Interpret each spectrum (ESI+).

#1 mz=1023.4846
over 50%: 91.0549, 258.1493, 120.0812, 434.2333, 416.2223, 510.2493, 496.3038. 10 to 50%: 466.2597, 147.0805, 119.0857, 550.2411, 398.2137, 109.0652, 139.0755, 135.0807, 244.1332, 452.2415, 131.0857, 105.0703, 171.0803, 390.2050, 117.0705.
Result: Low-mass fragments fit 131.0857 C10H11+, 120.0812 C8H10N+, 119.0857 C9H11+, 117.0705 C9H9+, 105.0703 C8H9+, 91.0549 C7H7+. Formula: undetermined. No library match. tR 3.4 min.

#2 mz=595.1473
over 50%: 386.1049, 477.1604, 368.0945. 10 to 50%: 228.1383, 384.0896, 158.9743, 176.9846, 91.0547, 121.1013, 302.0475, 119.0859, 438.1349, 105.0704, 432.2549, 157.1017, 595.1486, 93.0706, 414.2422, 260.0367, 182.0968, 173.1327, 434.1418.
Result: Low-mass fragments fit 173.1327 C13H17+, 157.1017 C12H13+, 121.1013 C9H13+, 119.0859 C9H11+, 105.0704 C8H9+, 93.0706 C7H9+, 91.0547 C7H7+. Formula: undetermined. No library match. tR 3.5 min.

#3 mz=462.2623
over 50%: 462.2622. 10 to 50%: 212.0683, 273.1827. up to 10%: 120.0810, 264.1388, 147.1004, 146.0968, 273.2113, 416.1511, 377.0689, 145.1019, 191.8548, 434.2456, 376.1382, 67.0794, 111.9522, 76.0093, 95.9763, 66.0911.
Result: Low-mass fragments fit 146.0968 C10H12N+, 120.0810 C8H10N+. Formula: undetermined. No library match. tR 3.5 min.

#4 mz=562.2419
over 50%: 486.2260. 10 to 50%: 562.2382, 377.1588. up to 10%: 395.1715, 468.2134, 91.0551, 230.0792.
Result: Best ion formula, uncertain: C30H37NNaO8+. Estimated probability 0.84. tR 3.7 min.

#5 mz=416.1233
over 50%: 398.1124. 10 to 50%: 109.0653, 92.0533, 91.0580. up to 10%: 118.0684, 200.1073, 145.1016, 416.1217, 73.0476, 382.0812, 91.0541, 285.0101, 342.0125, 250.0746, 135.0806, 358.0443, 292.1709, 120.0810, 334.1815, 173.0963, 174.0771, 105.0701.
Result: Neutral losses: H2O to 398.1124. Best ion formula, uncertain: C21H17F3N3O3+. Estimated probability 0.58. tR 3.8 min.
Possible structures for C21H16F3N3O3 [M+H]+ (probability): CNC(=O)c1cc(Oc2ccc(NC(=O)c3cccc(C(F)(F)F)c3)cc2)ccn1 (38%) | none of these (62%)

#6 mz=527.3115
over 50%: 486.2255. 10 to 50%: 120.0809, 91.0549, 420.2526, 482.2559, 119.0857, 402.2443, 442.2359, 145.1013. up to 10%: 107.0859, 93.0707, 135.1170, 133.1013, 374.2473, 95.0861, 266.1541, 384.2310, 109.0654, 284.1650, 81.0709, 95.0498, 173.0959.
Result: Neutral losses: C2H7N to 482.2559. Low-mass fragments fit 145.1013 C11H13+, 135.1170 C10H15+, 133.1013 C10H13+, 120.0809 C8H10N+, 119.0857 C9H11+, 107.0859 C8H11+, 93.0707 C7H9+, 91.0549 C7H7+. Formula: undetermined. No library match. tR 3.8 min.

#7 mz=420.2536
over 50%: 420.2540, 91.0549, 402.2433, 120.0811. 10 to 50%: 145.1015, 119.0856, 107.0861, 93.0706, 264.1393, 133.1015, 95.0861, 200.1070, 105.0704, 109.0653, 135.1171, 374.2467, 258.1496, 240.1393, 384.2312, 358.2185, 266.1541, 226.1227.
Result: Neutral losses: H2O to 402.2433, 2 H2O to 384.2312, CH2O2 to 374.2467. C27H34NO3+; most likely C27H33NO3 as [M+H]+. No structure assigned. Estimated probability 0.73. tR 3.8 min.
Possible structures for C27H33NO3 [M+H]+ (probability): C=C1C(C)C2C(Cc3ccccc3)NC(=O)C23C(O)C2C(C)=CC(C)CC4OC1C3C42 (26%) | none of these (74%)

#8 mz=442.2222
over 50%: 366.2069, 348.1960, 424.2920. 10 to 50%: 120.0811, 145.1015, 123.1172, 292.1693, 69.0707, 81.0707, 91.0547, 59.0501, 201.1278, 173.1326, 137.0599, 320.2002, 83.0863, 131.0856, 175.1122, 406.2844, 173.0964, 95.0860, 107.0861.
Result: Best ion formula, uncertain: C25H32NO6+. Estimated probability 0.68. tR 3.9 min.

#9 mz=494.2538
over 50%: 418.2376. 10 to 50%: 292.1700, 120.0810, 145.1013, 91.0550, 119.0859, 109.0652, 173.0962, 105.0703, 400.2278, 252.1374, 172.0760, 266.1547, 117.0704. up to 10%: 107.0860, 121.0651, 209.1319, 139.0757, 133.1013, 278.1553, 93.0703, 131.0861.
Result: Best ion formula, uncertain: C29H36NO6+. Estimated probability 0.88. tR 4.1 min.

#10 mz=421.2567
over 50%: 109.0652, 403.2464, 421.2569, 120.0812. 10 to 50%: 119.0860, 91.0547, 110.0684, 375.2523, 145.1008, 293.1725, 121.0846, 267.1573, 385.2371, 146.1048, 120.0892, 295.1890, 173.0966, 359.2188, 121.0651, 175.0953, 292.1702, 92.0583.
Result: Neutral losses: H2O to 403.2464, 2 H2O to 385.2371, CH2O2 to 375.2523. Low-mass fragments fit 120.0812 C8H10N+, 119.0860 C9H11+, 91.0547 C7H7+. Formula: undetermined. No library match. tR 4.1 min.

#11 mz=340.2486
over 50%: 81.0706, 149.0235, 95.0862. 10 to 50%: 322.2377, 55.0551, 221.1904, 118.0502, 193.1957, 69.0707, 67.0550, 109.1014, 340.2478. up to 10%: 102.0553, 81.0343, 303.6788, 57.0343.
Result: Neutral losses: H2O to 322.2377. Assigned ions: 322.2377 C19H32NO3+, 149.0235 C8H5O3+, 95.0862 C7H11+, 81.0706 C6H9+. C19H34NO4+; most likely C19H33NO4 as [M+H]+. No structure assigned. Estimated probability 0.85. tR 4.5 min.
Possible structures for C19H33NO4 [M+H]+ (probability): 3-oxo-N-(2-oxooxolan-3-yl)pentadecanamide, CCCCCCCCCCCCC(=O)CC(=O)NC1CCOC1=O (5%) | none of these (95%)

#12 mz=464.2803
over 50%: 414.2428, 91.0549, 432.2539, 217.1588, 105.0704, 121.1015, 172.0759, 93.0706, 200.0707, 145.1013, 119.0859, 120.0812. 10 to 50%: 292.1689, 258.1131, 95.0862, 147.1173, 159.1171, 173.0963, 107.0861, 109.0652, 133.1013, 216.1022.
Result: Neutral losses: CH4O to 432.2539. Low-mass fragments fit 145.1013 C11H13+, 121.1015 C9H13+, 120.0812 C8H10N+, 119.0859 C9H11+, 105.0704 C8H9+, 95.0862 C7H11+, 93.0706 C7H9+, 91.0549 C7H7+. Ranked ion formulas (unconfirmed): C29H38NO4+ (score 0.48, explains 100%). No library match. tR 4.6 min.

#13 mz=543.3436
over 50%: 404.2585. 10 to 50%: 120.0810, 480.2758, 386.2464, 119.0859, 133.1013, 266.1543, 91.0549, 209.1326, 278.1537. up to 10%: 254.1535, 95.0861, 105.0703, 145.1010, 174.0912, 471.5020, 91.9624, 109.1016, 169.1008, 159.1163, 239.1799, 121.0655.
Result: Best ion formula, uncertain: C31H47N2O6+. Estimated probability 0.81. tR 4.6 min.

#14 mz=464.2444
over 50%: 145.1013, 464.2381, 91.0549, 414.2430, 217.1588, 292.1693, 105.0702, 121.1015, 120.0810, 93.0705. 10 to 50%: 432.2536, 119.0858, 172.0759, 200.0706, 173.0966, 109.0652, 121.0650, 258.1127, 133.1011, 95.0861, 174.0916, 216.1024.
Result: Ranked ion formulas (unconfirmed): C28H34NO5+ (score 0.73, explains 100%); C21H39NO8P+ (score 0.24, explains 100%). If right, neutral C28H33NO5, [M+H]+. Under C28H34NO5+: main product ions: 145.1013 C11H13+, 91.0549 C7H7+. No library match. tR 4.6 min.

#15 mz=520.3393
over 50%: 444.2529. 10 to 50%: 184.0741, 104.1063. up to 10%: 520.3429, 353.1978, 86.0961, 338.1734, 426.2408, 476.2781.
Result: Best ion formula, uncertain: C26H51NO7P+. Some main peaks are unassigned, so the spectrum may be mixed. tR 4.6 min.

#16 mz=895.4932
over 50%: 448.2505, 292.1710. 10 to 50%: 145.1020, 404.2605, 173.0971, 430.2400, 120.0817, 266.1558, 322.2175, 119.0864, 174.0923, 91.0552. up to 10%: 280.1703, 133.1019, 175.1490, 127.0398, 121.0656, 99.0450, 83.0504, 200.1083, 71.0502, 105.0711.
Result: Best ion formula, uncertain: C56H67N2O8+. This ion alone may not settle the call. Estimated probability 0.82. tR 4.7 min.

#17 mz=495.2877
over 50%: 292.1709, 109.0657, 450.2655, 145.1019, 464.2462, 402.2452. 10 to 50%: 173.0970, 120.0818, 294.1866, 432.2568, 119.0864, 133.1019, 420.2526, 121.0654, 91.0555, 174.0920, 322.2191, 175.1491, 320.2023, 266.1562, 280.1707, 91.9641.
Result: Neutral losses: CH5N to 464.2462, CH3NO to 450.2655. Best ion formula, uncertain: C29H39N2O5+. Estimated probability 0.69. tR 4.8 min.
Possible structures for C29H35NO5 [M+NH4]+ (probability): Cytochalasin A, C=C1C(C)C2C(Cc3ccccc3)NC(=O)C23OC(=O)C=CC(=O)CCCC(C)CC=CC3C1O (24%) | C=C1C(=O)C2C=CCC(C)CCCC(O)C=CC(=O)OC23C(=O)NC(Cc2ccccc2)C3C1C (3%) | none of these (73%)

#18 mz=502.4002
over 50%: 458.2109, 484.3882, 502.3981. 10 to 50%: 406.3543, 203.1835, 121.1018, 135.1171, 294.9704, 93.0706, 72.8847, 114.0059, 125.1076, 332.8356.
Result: Neutral losses: H2O to 484.3882. Best ion formula, uncertain: C32H53O4+. What was isolated is the M+1 isotope of that ion. tR 4.9 min.

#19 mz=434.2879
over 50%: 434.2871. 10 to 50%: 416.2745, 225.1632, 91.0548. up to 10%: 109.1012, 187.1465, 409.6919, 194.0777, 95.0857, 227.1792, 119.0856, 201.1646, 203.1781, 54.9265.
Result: Low-mass fragments fit 119.0856 C9H11+, 109.1012 C8H13+, 95.0857 C7H11+, 91.0548 C7H7+. Ranked ion formulas (unconfirmed): C20H40N3O7+ (score 0.09, explains 75%). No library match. tR 5.0 min.

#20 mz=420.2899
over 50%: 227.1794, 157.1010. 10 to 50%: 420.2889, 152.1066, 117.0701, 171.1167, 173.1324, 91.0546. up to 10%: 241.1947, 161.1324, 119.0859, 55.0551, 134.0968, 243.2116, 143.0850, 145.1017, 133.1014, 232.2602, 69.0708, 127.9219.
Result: Low-mass fragments fit 134.0968 C9H12N+, 119.0859 C9H11+, 117.0701 C9H9+, 91.0546 C7H7+, 55.0551 C4H7+. Ranked ion formulas (unconfirmed): C28H38NO2+ (score 0.74, explains 95%). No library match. tR 5.1 min.

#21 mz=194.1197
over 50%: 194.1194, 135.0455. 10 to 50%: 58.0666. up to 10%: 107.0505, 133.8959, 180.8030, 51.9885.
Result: Neutral losses: C3H9N to 135.0455. Fragment formulas: 135.0455 C8H7O2+, 107.0505 C7H7O+. Tentatively (4-carboxyphenyl)methyl-trimethylazanium, C[N+](C)(C)Cc1ccc(C(=O)O)cc1 (C11H16NO2, [M]+). Estimated probability 0.58. tR 5.1 min.
Possible structures for C11H16NO2 [M]+ (probability): (4-carboxyphenyl)methyl-trimethylazanium, C[N+](C)(C)Cc1ccc(C(=O)O)cc1 (58%) | (3-carboxyphenyl)methyl-trimethylazanium, C[N+](C)(C)Cc1cccc(C(=O)O)c1 (6%) | none of these (36%)

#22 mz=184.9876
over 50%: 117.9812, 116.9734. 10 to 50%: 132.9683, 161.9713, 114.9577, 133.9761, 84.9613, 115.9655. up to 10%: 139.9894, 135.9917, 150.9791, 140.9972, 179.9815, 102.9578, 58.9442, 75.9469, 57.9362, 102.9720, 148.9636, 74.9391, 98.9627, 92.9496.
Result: Reads as inorganic or metal-containing ion. Estimated probability 0.80. tR 5.1 min.

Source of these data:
Sample origin: Solanum tuberosum
Mass spectrometer: Orbitrap
Sample: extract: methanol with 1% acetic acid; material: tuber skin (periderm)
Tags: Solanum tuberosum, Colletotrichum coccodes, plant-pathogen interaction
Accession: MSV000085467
